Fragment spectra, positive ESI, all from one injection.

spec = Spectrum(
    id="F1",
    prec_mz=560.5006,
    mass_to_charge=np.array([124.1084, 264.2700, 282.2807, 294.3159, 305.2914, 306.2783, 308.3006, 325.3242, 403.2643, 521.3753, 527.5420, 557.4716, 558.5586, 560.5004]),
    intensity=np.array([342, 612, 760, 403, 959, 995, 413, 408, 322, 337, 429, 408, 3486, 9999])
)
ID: Best ion formula, uncertain: C36H66NO3+. Elutes at 11.5 min.

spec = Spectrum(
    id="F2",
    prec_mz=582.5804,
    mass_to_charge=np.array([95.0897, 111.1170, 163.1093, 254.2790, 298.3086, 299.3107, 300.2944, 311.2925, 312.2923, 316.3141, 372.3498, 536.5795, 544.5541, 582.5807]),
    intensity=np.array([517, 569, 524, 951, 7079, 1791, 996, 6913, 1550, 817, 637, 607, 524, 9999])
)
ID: Fragments with one fitting formula: 111.1170 C8H15+. Candidate ion formulas, none certain: C37H76NO3+ 0.44. Elutes at 11.6 min.

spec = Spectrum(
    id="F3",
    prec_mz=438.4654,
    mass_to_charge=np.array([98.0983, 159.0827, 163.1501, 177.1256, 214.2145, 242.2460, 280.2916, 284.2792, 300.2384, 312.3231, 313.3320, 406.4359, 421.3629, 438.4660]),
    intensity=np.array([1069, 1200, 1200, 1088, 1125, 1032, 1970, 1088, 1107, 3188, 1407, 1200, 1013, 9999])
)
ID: Best ion formula, uncertain: C29H60NO+. Elutes at 11.6 min.

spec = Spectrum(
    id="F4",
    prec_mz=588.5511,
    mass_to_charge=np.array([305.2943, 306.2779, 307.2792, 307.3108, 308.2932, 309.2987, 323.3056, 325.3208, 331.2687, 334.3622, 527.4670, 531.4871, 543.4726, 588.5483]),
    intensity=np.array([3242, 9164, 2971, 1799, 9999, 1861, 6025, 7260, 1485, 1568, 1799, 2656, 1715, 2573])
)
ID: Best ion formula, uncertain: C38H71N2O2+. What was isolated is the M+1 isotope of that ion. Estimated probability 0.59. Elutes at 11.6 min.

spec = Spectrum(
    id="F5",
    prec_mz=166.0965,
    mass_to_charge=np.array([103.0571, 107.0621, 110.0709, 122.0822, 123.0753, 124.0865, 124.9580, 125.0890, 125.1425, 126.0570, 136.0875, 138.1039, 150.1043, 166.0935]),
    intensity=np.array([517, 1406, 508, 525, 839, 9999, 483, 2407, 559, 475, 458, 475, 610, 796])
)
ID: Losses from the precursor: C2H2O to 124.0865. Ion C8H12N3O+, likely [M+H]+ of C8H11N3O; structure open. A better scan would help confirm this. Estimated probability 0.87. Elutes at 11.7 min.
Structure candidates for C8H11N3O [M+H]+, most likely first: N-(4,6-dimethylpyrimidin-2-yl)acetamide, CC(=O)Nc1nc(C)cc(C)n1, p=0.15 | none of these, p=0.85

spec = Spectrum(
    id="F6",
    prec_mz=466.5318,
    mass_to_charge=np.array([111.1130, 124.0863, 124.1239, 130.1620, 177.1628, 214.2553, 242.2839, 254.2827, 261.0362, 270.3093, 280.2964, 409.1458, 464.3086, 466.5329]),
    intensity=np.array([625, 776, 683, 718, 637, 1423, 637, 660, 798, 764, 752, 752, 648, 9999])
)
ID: Best ion formula, uncertain: C32H68N+. Elutes at 11.7 min.

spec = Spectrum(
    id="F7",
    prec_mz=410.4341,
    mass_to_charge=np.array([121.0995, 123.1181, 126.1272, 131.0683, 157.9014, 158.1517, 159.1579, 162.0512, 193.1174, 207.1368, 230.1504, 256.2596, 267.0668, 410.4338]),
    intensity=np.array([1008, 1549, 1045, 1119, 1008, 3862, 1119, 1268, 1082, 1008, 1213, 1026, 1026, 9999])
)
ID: Best ion formula, uncertain: C27H56NO+. A better scan would help confirm this. Some main peaks are unassigned, so the spectrum may be mixed. Elutes at 11.8 min.

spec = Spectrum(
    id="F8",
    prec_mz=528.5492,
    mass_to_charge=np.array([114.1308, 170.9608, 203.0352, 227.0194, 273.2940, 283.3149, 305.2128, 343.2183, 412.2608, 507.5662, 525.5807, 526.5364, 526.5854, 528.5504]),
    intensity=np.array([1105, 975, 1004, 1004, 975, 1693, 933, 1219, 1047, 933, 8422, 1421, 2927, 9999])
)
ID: Best ion formula, uncertain: C37H70N+. A better scan would help confirm this. Some main peaks are unassigned, so the spectrum may be mixed. Elutes at 11.8 min.

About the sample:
Organism: Homo sapiens
Instrument: maXis
This injection: material: cystic fibrosis sputum; dose: pH 7.5; treatment: culture in medium at set pH; clinical group: cystic fibrosis
Title: WinCF pH Experiment Dec 2015
